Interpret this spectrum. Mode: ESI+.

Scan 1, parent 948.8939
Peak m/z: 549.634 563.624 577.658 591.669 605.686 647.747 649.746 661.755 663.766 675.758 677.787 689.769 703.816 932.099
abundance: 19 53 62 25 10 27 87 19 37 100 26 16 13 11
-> The ion is C60H118NO6+. This scan alone may not settle the call. Elutes at 73.5 min.

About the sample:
Species: Homo sapiens
Mass spectrometer: LTQ Orbitrap Velos
Preparation in this study: MPLEx chloroform/methanol extraction; lipid (organic) phase dried and analysed by LC-MS/MS in positive mode on an LTQ Orbitrap Velos.
Study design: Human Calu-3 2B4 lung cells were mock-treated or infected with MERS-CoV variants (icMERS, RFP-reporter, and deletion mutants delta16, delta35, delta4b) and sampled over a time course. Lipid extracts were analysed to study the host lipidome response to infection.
Time: 7 hours
Treatment: MERS-CoV delta35 mutant infection
Method: lipidomics, positive mode
Material: Calu-3 2B4 cells
Project: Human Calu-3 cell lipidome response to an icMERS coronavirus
